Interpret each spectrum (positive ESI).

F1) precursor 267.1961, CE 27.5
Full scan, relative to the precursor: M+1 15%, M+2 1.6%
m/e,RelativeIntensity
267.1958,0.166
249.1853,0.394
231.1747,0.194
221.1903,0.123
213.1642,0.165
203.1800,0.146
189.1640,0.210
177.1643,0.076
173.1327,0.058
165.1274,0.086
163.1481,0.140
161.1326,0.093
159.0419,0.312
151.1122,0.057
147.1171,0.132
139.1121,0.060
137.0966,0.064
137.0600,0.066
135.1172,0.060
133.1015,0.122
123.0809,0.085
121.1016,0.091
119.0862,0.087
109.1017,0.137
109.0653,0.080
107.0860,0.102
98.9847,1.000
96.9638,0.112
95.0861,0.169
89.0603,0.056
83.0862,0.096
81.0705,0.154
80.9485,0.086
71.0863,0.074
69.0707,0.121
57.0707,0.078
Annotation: The ion is C16H27O3+. Confidence 0.96. Observed at 16.9 min.
Peaks: 267.1958 C16H27O3+ precursor; 249.1853 C16H25O2+ (H2O lost); 231.1747 C16H23O+ (2 H2O lost); 221.1903 C15H25O+ (CH2O2 lost); 213.1642 C16H21+ (3 H2O lost); 203.1800 C15H23+ (CH2O2 + H2O lost); 189.1640 C14H21+ (C2H6O3 lost); 177.1643 C13H21+ (C3H6O3 lost); 173.1327 C13H17+ (C3H10O3 lost); 165.1274 C11H17O+; 163.1481 C12H19+; 161.1326 C12H17+; 151.1122 C10H15O+; 147.1171 C11H15+; 139.1121 C9H15O+; 137.0966 C9H13O+; 137.0600 C8H9O2+; 135.1172 C10H15+; 133.1015 C10H13+; 123.0809 C8H11O+; 121.1016 C9H13+; 119.0862 C9H11+; 109.1017 C8H13+; 109.0653 C7H9O+; 107.0860 C8H11+; 95.0861 C7H11+; 83.0862 C6H11+; 81.0705 C6H9+; 71.0863 C5H11+; 69.0707 C5H9+; 57.0707 C4H9+

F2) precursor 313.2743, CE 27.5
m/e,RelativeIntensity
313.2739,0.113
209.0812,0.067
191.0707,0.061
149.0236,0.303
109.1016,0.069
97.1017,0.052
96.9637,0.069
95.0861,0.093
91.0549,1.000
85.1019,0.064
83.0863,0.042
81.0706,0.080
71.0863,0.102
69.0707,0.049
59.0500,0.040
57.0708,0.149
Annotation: A weak lead: MG 16:0, C19H38O4, [M+H-H2O]+. Confidence 0.56. The spectrum may be mixed. Observed at 16.9 min.
Peaks: 313.2739 C19H37O3+ precursor; 109.1016 C8H13+; 97.1017 C7H13+; 95.0861 C7H11+; 91.0549 C7H7+; 85.1019 C6H13+; 83.0863 C6H11+; 81.0706 C6H9+; 71.0863 C5H11+; 69.0707 C5H9+; 59.0500 C3H7O+; 57.0708 C4H9+

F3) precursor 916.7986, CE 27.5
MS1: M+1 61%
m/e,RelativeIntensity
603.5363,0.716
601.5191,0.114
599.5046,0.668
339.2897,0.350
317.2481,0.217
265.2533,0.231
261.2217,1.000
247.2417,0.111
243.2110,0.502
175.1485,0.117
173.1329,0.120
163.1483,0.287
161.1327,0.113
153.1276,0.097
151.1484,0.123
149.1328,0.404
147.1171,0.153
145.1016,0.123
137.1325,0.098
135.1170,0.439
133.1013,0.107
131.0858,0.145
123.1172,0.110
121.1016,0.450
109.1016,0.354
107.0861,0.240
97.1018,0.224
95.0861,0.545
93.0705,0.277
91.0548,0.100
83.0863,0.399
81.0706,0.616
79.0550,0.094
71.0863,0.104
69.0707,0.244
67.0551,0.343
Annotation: Ion formula probably C57H106NO7+. Observed at 16.9 min.
Peaks: 603.5363 C39H71O4+; 599.5046 C39H67O4+; 339.2897 C21H39O3+; 317.2481 C21H33O2+; 265.2533 C18H33O+; 261.2217 C18H29O+; 243.2110 C18H27+; 175.1485 C13H19+; 173.1329 C13H17+; 163.1483 C12H19+; 161.1327 C12H17+; 153.1276 C10H17O+; 151.1484 C11H19+; 149.1328 C11H17+; 147.1171 C11H15+; 145.1016 C11H13+; 137.1325 C10H17+; 135.1170 C10H15+; 133.1013 C10H13+; 131.0858 C10H11+; 123.1172 C9H15+; 121.1016 C9H13+; 109.1016 C8H13+; 107.0861 C8H11+; 97.1018 C7H13+; 95.0861 C7H11+; 93.0705 C7H9+; 91.0548 C7H7+; 83.0863 C6H11+; 81.0706 C6H9+; 79.0550 C6H7+; 71.0863 C5H11+; 69.0707 C5H9+; 67.0551 C5H7+

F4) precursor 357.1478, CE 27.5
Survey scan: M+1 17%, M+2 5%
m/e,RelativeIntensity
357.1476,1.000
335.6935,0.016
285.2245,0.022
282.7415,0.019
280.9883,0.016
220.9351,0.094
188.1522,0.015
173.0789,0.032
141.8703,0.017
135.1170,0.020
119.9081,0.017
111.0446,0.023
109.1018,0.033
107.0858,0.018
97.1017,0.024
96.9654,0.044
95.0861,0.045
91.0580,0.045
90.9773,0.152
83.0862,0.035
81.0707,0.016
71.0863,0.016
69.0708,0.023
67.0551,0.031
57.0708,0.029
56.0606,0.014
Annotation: Low-mass fragments fit 135.1170 C10H15+, 111.0446 C6H7O2+, 109.1018 C8H13+, 107.0858 C8H11+, 97.1017 C7H13+, 95.0861 C7H11+, 83.0862 C6H11+, 81.0707 C6H9+, 71.0863 C5H11+. Observed at 16.9 min.

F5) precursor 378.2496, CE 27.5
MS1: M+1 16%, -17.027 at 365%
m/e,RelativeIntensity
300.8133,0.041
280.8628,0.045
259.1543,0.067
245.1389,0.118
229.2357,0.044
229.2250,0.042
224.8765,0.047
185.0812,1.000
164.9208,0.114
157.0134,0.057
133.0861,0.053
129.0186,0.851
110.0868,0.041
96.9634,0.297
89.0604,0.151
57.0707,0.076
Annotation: [M+NH4]+ of C18H32O7, probably Tributyl citrate, CCCCOC(=O)CC(O)(CC(=O)OCCCC)C(=O)OCCCC. Likely class: Carboxylic acids and derivatives. Confidence 0.71. Observed at 16.9 min.
Chance of each structure for C18H32O7 [M+NH4]+: 0.71 Tributyl citrate, CCCCOC(=O)CC(O)(CC(=O)OCCCC)C(=O)OCCCC; 0.05 tris(2-methylpropyl) 2-hydroxypropane-1,2,3-tricarboxylate, CC(C)COC(=O)CC(O)(CC(=O)OCC(C)C)C(=O)OCC(C)C; 0.03 dibutyl 2-(1-butylperoxyethenyl)-2-hydroxybutanedioate, C=C(OOCCCC)C(O)(CC(=O)OCCCC)C(=O)OCCCC; 0.21 something else
Peaks: 259.1543 C13H23O5+; 245.1389 C12H21O5+ from *C(O)(CC(=O)OCCCC)C(=O)OCCCC; 185.0812 C9H13O4+; 157.0134 C6H5O5+; 133.0861 C6H13O3+; 129.0186 C5H5O4+; 89.0604 C4H9O2+; 57.0707 C4H9+ from *CCCC

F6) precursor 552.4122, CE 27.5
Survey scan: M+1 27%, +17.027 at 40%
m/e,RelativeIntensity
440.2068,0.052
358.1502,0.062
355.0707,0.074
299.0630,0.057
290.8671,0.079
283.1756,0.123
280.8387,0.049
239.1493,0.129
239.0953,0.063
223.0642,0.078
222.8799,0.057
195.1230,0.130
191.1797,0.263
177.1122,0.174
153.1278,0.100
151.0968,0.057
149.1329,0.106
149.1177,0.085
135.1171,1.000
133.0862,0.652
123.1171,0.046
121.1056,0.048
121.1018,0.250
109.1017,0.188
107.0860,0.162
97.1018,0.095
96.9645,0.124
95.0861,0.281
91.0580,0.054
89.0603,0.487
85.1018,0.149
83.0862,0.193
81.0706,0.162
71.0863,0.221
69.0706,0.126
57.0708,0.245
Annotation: Ion formula probably C28H58NO9+. Confidence 0.64. Observed at 16.9 min.
Peaks: 283.1756 C12H27O7+; 239.1493 C10H23O6+; 195.1230 C8H19O5+; 191.1797 C14H23+; 177.1122 C8H17O4+; 153.1278 C10H17O+; 151.0968 C6H15O4+; 149.1329 C11H17+; 149.1177 C7H17O3+; 135.1171 C10H15+; 133.0862 C6H13O3+; 123.1171 C9H15+; 121.1018 C9H13+; 109.1017 C8H13+; 107.0860 C8H11+; 97.1018 C7H13+; 95.0861 C7H11+; 89.0603 C4H9O2+; 85.1018 C6H13+; 83.0862 C6H11+; 81.0706 C6H9+; 71.0863 C5H11+; 69.0706 C5H9+; 57.0708 C4H9+

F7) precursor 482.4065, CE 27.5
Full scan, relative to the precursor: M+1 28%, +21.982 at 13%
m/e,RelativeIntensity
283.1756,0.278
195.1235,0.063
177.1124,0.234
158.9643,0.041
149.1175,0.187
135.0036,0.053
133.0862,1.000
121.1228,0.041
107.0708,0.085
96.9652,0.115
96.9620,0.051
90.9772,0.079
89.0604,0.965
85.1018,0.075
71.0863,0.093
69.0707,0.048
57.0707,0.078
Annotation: Ion C25H56NO7+, likely [M+NH4]+ of C25H52O7; structure open. Likely class: Organooxygen compounds. Confidence 0.87. Observed at 16.9 min.
Chance of each structure for C25H52O7 [M+NH4]+: 0.24 CCCCCCCCCCCCCOCCOCCOCCOCCOCCOCCO; 0.08 CCCCCCCCCCCC(C)OCCOCCOCCOCCOCCOCCO (in silico); 0.68 something else
Peaks: 283.1756 C12H27O7+; 195.1235 C8H19O5+; 149.1175 C7H17O3+; 107.0708 C4H11O3+; 85.1018 C6H13+; 71.0863 C5H11+; 69.0707 C5H9+; 57.0707 C4H9+

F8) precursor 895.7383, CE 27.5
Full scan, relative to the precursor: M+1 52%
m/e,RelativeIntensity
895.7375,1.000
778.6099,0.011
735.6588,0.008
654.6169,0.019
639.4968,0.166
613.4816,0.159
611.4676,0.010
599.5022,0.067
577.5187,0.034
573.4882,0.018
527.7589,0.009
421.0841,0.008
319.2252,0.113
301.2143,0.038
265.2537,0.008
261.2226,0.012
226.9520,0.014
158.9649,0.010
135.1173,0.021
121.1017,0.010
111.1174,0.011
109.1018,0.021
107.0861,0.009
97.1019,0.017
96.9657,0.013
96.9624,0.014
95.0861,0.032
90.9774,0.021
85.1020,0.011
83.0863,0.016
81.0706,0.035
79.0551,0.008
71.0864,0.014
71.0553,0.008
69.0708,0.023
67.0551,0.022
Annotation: Ion formula probably C55H100NaO7+. Observed at 16.9 min.
Peaks: 895.7375 C55H100NaO7+ precursor; 639.4968 C39H68NaO5+; 613.4816 C37H66NaO5+; 611.4676 C37H64NaO5+; 599.5022 C37H68NaO4+; 577.5187 C35H70NaO4+; 573.4882 C35H66NaO4+; 319.2252 C18H32NaO3+; 301.2143 C18H30NaO2+; 265.2537 C18H33O+; 261.2226 C18H29O+; 135.1173 C10H15+; 121.1017 C9H13+; 111.1174 C8H15+; 109.1018 C8H13+; 107.0861 C8H11+; 97.1019 C7H13+; 95.0861 C7H11+; 85.1020 C6H13+; 83.0863 C6H11+; 81.0706 C6H9+; 79.0551 C6H7+; 71.0864 C5H11+; 69.0708 C5H9+; 67.0551 C5H7+

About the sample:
Organism: Homo sapiens
Mass spectrometer: Thermo Q Exactive Orbitrap
Material: adipose tissue
Extract: acetonitrile phase (polar lipids)
Clinical group: healthy
Sample: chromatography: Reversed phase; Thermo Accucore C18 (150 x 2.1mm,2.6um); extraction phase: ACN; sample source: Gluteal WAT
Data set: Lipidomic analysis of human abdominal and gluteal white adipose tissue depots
